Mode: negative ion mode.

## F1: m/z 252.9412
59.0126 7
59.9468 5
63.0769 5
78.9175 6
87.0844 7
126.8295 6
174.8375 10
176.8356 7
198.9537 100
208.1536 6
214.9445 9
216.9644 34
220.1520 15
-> Likely inorganic or metal-containing ion. Retention time: 10.3 min. CE 35.

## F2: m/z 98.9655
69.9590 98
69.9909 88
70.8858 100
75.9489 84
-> Likely inorganic or metal-containing ion. Retention time: 10.3 min. CE 35.

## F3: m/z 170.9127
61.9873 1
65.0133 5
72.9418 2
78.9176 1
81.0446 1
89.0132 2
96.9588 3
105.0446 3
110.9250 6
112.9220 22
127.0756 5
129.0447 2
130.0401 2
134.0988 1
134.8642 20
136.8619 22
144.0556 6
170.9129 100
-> Likely inorganic or metal-containing ion. The spectrum may be mixed. Retention time: 10.4 min. CE 35.

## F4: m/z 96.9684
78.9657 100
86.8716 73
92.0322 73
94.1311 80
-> Likely inorganic or metal-containing ion. A better scan would help confirm this. Retention time: 10.4 min. CE 35.

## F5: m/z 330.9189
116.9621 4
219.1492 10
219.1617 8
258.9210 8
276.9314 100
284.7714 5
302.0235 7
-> Likely inorganic or metal-containing ion. A better scan would help confirm this. Retention time: 10.5 min. CE 35.

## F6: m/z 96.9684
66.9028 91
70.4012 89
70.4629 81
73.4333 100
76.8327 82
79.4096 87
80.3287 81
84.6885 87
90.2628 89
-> Likely inorganic or metal-containing ion. A better scan would help confirm this. Retention time: 10.6 min. CE 35.

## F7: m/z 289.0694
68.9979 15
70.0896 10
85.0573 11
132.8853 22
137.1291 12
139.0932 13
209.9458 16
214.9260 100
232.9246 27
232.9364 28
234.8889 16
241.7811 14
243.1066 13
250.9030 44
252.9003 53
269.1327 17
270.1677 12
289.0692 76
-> Likely inorganic or metal-containing ion. Retention time: 10.7 min. CE 35.

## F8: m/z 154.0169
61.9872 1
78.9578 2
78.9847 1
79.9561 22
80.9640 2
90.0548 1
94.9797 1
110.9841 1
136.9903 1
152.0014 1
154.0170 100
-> Likely inorganic or metal-containing ion. Retention time: 10.7 min. CE 35.

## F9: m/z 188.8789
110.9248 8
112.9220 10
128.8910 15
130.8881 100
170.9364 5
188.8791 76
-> Likely inorganic or metal-containing ion. Retention time: 10.7 min. CE 35.

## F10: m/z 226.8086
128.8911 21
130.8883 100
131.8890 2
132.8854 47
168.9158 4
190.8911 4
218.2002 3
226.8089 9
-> Likely inorganic or metal-containing ion. Retention time: 10.9 min. CE 35.

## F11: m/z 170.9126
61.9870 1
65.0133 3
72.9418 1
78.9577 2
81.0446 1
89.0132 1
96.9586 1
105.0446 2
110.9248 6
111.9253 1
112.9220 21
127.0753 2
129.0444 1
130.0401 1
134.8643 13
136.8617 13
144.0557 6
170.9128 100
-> Likely inorganic or metal-containing ion. The spectrum may be mixed. Retention time: 10.9 min. CE 35.

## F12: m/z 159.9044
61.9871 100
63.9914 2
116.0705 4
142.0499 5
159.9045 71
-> Likely inorganic or metal-containing ion. Retention time: 10.9 min. CE 35.

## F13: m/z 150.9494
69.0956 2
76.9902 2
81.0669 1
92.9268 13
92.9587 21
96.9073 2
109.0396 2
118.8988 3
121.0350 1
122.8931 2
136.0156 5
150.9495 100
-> Likely inorganic or metal-containing ion. Retention time: 11.0 min. CE 35.

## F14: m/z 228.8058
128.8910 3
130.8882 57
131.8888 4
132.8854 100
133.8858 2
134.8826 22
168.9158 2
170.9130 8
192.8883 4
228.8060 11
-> Likely inorganic or metal-containing ion. Retention time: 11.1 min. CE 35.

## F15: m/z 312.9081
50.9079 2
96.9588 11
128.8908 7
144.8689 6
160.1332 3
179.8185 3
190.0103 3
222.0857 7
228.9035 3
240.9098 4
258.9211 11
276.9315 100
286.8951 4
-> Likely inorganic or metal-containing ion. Retention time: 11.1 min. CE 35.

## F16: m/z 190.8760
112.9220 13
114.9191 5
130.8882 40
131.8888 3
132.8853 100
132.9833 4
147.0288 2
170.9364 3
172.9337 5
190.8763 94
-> Likely inorganic or metal-containing ion. Retention time: 11.2 min. CE 35.

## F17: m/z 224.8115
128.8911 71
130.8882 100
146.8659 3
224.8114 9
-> Likely inorganic or metal-containing ion. Retention time: 11.2 min. CE 35.

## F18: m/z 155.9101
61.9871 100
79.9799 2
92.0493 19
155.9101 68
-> Likely inorganic or metal-containing ion. Retention time: 11.2 min. CE 35.

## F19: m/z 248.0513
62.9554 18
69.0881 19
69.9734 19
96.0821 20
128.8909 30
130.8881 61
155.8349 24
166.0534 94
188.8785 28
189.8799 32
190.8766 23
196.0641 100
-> Likely inorganic or metal-containing ion. Retention time: 11.2 min. CE 35.

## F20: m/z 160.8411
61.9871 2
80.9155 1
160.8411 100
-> Likely inorganic or metal-containing ion. A better scan would help confirm this. Retention time: 11.3 min. CE 35.

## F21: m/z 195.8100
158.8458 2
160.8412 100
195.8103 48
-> Likely inorganic or metal-containing ion. A better scan would help confirm this. Retention time: 11.3 min. CE 35.

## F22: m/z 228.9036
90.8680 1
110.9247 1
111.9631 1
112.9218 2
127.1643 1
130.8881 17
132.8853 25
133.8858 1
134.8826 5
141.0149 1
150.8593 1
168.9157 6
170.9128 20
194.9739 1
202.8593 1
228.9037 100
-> Likely inorganic or metal-containing ion. Retention time: 11.3 min. CE 35.

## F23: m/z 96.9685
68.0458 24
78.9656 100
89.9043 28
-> Likely inorganic or metal-containing ion. A better scan would help confirm this. Retention time: 11.4 min. CE 35.

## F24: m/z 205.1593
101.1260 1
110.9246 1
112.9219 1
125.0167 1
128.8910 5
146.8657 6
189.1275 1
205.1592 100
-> Ion formula probably C14H21O-. A better scan would help confirm this. Retention time: 11.4 min. CE 35.

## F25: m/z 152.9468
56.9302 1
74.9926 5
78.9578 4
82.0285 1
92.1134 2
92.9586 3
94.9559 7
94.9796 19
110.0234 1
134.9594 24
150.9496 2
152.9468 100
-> Likely inorganic or metal-containing ion. Retention time: 11.4 min. CE 35.

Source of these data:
Acquired on: Q Exactive
Setting: Puget Sound seawater, 8 m depth, summer
Time: 0 hours
Treatment: 13C7,15N-labelled homarine
Method: HILIC negative mode DDA
Dose: 90 nM
Material: marine particulate matter on filter
Latitude and longitude as deposited: 48.15 N, 123.01 W
Title: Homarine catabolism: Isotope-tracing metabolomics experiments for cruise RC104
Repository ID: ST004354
